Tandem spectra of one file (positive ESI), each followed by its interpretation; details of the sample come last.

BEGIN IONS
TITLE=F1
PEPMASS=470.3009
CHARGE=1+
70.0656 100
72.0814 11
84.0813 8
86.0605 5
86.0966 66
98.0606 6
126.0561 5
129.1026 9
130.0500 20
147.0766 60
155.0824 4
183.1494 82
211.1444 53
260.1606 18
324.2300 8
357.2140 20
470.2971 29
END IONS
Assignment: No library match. No formula scored well. Low-mass fragments fit 147.0766 C5H11N2O3+, 130.0500 C5H8NO3+, 129.1026 C6H13N2O+, 98.0606 C5H8NO+, 86.0966 C5H12N+, 84.0813 C5H10N+, 72.0814 C4H10N+, 70.0656 C4H8N+. Possible markers: 86.0966 (leucine or isoleucine immonium), 70.0656 (proline immonium). RT = 224 s

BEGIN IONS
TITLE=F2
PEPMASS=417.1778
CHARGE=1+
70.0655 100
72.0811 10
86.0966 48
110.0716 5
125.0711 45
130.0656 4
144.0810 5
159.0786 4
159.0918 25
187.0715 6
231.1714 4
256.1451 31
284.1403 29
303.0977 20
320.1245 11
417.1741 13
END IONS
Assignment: [M+H]+ of C20H24N4O6; probably O=C(O)CC(NC(=O)C(Cc1c[nH]c2ccccc12)NC(=O)C1CCCN1)C(=O)O or a near isomer. Likely class: Peptidomimetics. RT = 214 s.
Annotated peaks: m/z 70.0655 C4H8N+ | m/z 72.0811 C4H10N+ | m/z 86.0966 C5H12N+ | m/z 110.0716 C5H8N3+ | m/z 125.0711 C6H9N2O+ | m/z 130.0656 C9H8N+ | m/z 144.0810 C10H10N+ | m/z 159.0918 C10H11N2+ | m/z 187.0715 C7H11N2O4+ | m/z 256.1451 C15H18N3O+ | m/z 284.1403 C16H18N3O2+ | m/z 303.0977 C15H15N2O5+ | m/z 320.1245 C15H18N3O5+ | m/z 417.1741 C20H25N4O6+ (precursor)
Ranked candidates for C20H24N4O6 [M+H]+: O=C(O)CC(NC(=O)C(Cc1c[nH]c2ccccc12)NC(=O)C1CCCN1)C(=O)O: 73% | none of these: 27%

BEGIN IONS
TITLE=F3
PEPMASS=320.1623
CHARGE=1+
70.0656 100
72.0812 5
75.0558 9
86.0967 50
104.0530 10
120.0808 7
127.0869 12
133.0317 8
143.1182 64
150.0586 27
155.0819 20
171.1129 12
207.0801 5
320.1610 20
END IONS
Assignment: Likely formula C16H21N3O4 ([M+H]+, ion C16H22N3O4+). RT = 203 s.
Annotated peaks: m/z 70.0656 C4H8N+ | m/z 72.0812 C4H10N+ | m/z 75.0558 C2H7N2O+ | m/z 86.0967 C5H12N+ | m/z 120.0808 C8H10N+ | m/z 127.0869 C6H11N2O+ | m/z 143.1182 C7H15N2O+ | m/z 155.0819 C7H11N2O2+ | m/z 171.1129 C8H15N2O2+ | m/z 207.0801 C15H11O+ | m/z 320.1610 C16H22N3O4+ (precursor)
Ranked candidates for C16H21N3O4 [M+H]+: Pro-Gly-Phe, O=C(CNC(=O)C1CCCN1)NC(Cc1ccccc1)C(=O)O: 14% | Phe-Pro-Gly, NC(Cc1ccccc1)C(=O)N1CCCC1C(=O)NCC(=O)O: 8% | Gly-Pro-Phe, NCC(=O)N1CCCC1C(=O)NC(Cc1ccccc1)C(=O)O: 6% | none of these: 72%

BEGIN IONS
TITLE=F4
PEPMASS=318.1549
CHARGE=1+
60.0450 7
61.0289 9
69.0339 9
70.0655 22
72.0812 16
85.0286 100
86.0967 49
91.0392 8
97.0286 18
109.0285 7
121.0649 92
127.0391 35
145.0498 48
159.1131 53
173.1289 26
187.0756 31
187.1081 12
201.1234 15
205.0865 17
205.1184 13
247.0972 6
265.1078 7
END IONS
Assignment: Ion formula C14H24NO7+; adduct and structure open. Likely class: Organooxygen compounds. A better scan would help confirm this. RT = 211 s.
Annotated peaks: m/z 61.0289 C2H5O2+ | m/z 69.0339 C4H5O+ | m/z 85.0286 C4H5O2+ | m/z 91.0392 C3H7O3+ | m/z 97.0286 C5H5O2+ | m/z 109.0285 C6H5O2+ | m/z 121.0649 C8H9O+ | m/z 127.0391 C6H7O3+ | m/z 145.0498 C6H9O4+ | m/z 187.0756 C12H11O2+ | m/z 205.0865 C12H13O3+ | m/z 247.0972 C14H15O4+ | m/z 265.1078 C14H17O5+

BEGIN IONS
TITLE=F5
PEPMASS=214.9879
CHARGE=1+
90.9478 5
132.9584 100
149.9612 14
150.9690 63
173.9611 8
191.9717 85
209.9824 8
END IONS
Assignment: Likely inorganic or metal-containing ion. RT = 199 s

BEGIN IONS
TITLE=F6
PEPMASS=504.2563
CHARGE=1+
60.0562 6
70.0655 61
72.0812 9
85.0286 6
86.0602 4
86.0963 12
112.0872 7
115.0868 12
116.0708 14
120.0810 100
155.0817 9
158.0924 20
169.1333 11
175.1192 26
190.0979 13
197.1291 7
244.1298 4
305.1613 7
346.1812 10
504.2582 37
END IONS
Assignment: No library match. Tentative formulas, best first: C22H38N3O10+ (90% of fragment height). Low-mass fragments fit 158.0924 C6H12N3O2+, 155.0817 C7H11N2O2+, 120.0810 C8H10N+, 116.0708 C5H10NO2+, 115.0868 C5H11N2O+, 112.0872 C5H10N3+, 86.0963 C5H12N+, 85.0286 C4H5O2+, 72.0812 C4H10N+, 70.0655 C4H8N+. Possible markers: 120.0810 (phenylalanine immonium), 70.0655 (proline immonium). RT = 226 s

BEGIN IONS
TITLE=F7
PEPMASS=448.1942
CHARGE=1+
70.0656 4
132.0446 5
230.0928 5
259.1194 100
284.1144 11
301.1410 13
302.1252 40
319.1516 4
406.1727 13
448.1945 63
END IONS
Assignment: Tentatively NC1=NC2NCC(CNc3ccc(C(=O)NC(CCC(=O)O)C(=O)O)cc3)NC2C(=O)N1 (C19H25N7O6, [M+H]+). Likely class: Carboxylic acids and derivatives. RT = 215 s.
Annotated peaks: m/z 70.0656 C4H8N+ | m/z 132.0446 C8H6NO+ | m/z 230.0928 C12H12N3O2+ | m/z 259.1194 C13H15N4O2+ | m/z 302.1252 C14H16N5O3+ | m/z 319.1516 C14H19N6O3+ | m/z 406.1727 C18H24N5O6+ | m/z 448.1945 C19H26N7O6+ (precursor)
Ranked candidates for C19H25N7O6 [M+H]+: NC1=NC2NCC(CNc3ccc(C(=O)NC(CCC(=O)O)C(=O)O)cc3)NC2C(=O)N1: 60% | none of these: 40%

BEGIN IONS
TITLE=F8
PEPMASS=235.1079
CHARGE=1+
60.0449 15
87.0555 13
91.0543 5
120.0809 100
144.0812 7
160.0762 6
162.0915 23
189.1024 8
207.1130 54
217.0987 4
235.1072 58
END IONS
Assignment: Tentatively CYCLO(-PHE-SER), O=C1NC(Cc2ccccc2)C(=O)NC1CO or a related isomer (C12H14N2O3, [M+H]+). Likely class: Carboxylic acids and derivatives. RT = 192 s.
Annotated peaks: m/z 60.0449 C2H6NO+ | m/z 87.0555 C3H7N2O+ | m/z 91.0543 C7H7+ | m/z 120.0809 C8H10N+ | m/z 144.0812 C10H10N+ | m/z 160.0762 C10H10NO+ | m/z 162.0915 C10H12NO+ | m/z 189.1024 C11H13N2O+ | m/z 207.1130 C11H15N2O2+ | m/z 235.1072 C12H15N2O3+ (precursor)
Ranked candidates: CYCLO(-PHE-SER), O=C1NC(Cc2ccccc2)C(=O)NC1CO as [M+H]+: 63% | Ser-phe, NC(CO)C(=O)NC(Cc1ccccc1)C(=O)O as [M+H-H2O]+: 6% | none of these: 31%

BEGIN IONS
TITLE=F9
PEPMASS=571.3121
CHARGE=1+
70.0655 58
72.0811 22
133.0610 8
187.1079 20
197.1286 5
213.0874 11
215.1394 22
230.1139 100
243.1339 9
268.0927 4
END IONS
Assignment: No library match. No formula scored well. Low-mass fragments fit 72.0811 C4H10N+, 70.0655 C4H8N+. Possible markers: 70.0655 (proline immonium). RT = 222 s

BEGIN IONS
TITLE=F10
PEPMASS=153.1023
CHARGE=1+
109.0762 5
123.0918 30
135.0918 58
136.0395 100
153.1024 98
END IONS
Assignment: Likely formula C8H12N2O ([M+H]+, ion C8H13N2O+). RT = 191 s

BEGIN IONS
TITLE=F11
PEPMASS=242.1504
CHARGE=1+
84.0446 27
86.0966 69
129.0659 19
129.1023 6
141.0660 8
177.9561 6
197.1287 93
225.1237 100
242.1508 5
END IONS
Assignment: Tentatively CC(C)CC1NC(=O)C(CCC(N)=O)NC1=O or a related isomer (C11H19N3O3, [M+H]+). RT = 190 s.
Annotated peaks: m/z 84.0446 C4H6NO+ | m/z 86.0966 C5H12N+ | m/z 129.0659 C5H9N2O2+ | m/z 129.1023 C6H13N2O+ | m/z 141.0660 C6H9N2O2+ | m/z 197.1287 C10H17N2O2+ | m/z 225.1237 C11H17N2O3+ | m/z 242.1508 C11H20N3O3+ (precursor)
Ranked candidates for C11H19N3O3 [M+H]+: CC(C)CC1NC(=O)C(CCC(N)=O)NC1=O: 64% | 3-(5-butan-2-yl-3,6-dioxopiperazin-2-yl)propanamide, CCC(C)C1NC(=O)C(CCC(N)=O)NC1=O (in silico): 3% | none of these: 33%

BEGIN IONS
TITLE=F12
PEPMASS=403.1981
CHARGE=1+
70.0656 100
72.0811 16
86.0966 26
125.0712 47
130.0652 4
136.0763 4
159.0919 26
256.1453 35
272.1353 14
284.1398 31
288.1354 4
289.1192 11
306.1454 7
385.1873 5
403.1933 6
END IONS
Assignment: [M+H]+ of C20H26N4O5; probably CC(O)C(NC(=O)C(Cc1c[nH]c2ccccc12)NC(=O)C1CCCN1)C(=O)O or a near isomer. Likely class: Carboxylic acids and derivatives. RT = 217 s.
Annotated peaks: m/z 70.0656 C4H8N+ | m/z 72.0811 C4H10N+ | m/z 86.0966 C5H12N+ | m/z 125.0712 C6H9N2O+ | m/z 130.0652 C9H8N+ | m/z 136.0763 C8H10NO+ | m/z 159.0919 C10H11N2+ | m/z 256.1453 C15H18N3O+ | m/z 284.1398 C16H18N3O2+ | m/z 288.1354 C15H18N3O3+ | m/z 289.1192 C15H17N2O4+ | m/z 306.1454 C15H20N3O4+ | m/z 385.1873 C20H25N4O4+ | m/z 403.1933 C20H27N4O5+ (precursor)
Ranked candidates for C20H26N4O5 [M+H]+: CC(O)C(NC(=O)C(Cc1c[nH]c2ccccc12)NC(=O)C1CCCN1)C(=O)O: 76% | none of these: 24%

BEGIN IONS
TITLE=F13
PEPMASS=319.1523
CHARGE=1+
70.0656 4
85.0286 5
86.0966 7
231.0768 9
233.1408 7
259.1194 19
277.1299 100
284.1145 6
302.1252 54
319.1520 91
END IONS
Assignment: Best ion formula, uncertain: C14H19N6O3+. A better scan would help confirm this. RT = 216 s.
Annotated peaks: m/z 70.0656 C4H8N+ | m/z 85.0286 C4H5O2+ | m/z 86.0966 C5H12N+ | m/z 231.0768 C12H11N2O3+ | m/z 233.1408 C12H17N4O+ | m/z 259.1194 C13H15N4O2+ | m/z 277.1299 C13H17N4O3+ | m/z 284.1145 C14H14N5O2+ | m/z 302.1252 C14H16N5O3+ | m/z 319.1520 C14H19N6O3+ (precursor)

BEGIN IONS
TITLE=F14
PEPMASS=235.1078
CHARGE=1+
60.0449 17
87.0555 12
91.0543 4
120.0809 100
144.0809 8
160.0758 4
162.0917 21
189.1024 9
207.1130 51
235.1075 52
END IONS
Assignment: Tentatively CYCLO(-PHE-SER), O=C1NC(Cc2ccccc2)C(=O)NC1CO or a related isomer (C12H14N2O3, [M+H]+). Likely class: Carboxylic acids and derivatives. RT = 214 s.
Annotated peaks: m/z 60.0449 C2H6NO+ | m/z 87.0555 C3H7N2O+ | m/z 91.0543 C7H7+ | m/z 120.0809 C8H10N+ | m/z 144.0809 C10H10N+ | m/z 160.0758 C10H10NO+ | m/z 162.0917 C10H12NO+ | m/z 189.1024 C11H13N2O+ | m/z 207.1130 C11H15N2O2+ | m/z 235.1075 C12H15N2O3+ (precursor)
Ranked candidates: CYCLO(-PHE-SER), O=C1NC(Cc2ccccc2)C(=O)NC1CO as [M+H]+: 63% | Ser-phe, NC(CO)C(=O)NC(Cc1ccccc1)C(=O)O as [M+H-H2O]+: 6% | none of these: 31%

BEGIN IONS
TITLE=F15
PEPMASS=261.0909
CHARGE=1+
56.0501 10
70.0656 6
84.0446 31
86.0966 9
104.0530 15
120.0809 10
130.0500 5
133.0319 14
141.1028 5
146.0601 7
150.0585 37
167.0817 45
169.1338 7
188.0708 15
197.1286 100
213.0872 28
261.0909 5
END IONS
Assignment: [M+H]+ of C10H16N2O4S; probably PyroGlu-Met, CSCCC(NC(=O)C1CCC(=O)N1)C(=O)O or a near isomer. RT = 212 s.
Annotated peaks: m/z 56.0501 C3H6N+ | m/z 70.0656 C4H8N+ | m/z 84.0446 C4H6NO+ | m/z 86.0966 C5H12N+ | m/z 104.0530 C4H10NS+ | m/z 120.0809 C8H10N+ | m/z 130.0500 C5H8NO3+ | m/z 133.0319 C5H9O2S+ | m/z 141.1028 C7H13N2O+ | m/z 146.0601 C9H8NO+ | m/z 150.0585 C5H12NO2S+ | m/z 167.0817 C8H11N2O2+ | m/z 169.1338 C9H17N2O+ | m/z 197.1286 C10H17N2O2+ | m/z 213.0872 C9H13N2O4+ | m/z 261.0909 C10H17N2O4S+ (precursor)
Ranked candidates for C10H16N2O4S [M+H]+: PyroGlu-Met, CSCCC(NC(=O)C1CCC(=O)N1)C(=O)O: 75% | none of these: 25%

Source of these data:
Source given for the study: 818|Bacteroides thetaiotaomicron
MS platform: Q Exactive
Study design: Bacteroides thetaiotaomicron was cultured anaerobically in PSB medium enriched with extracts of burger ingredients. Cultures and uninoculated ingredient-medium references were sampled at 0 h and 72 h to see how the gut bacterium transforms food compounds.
Sample metadata: method: C18 reverse phase, positive mode, Q Exactive; medium: PSB; extract: C18 SPE, methanol-water (1:1); time: 0 h; treatment: Fries extract
Project: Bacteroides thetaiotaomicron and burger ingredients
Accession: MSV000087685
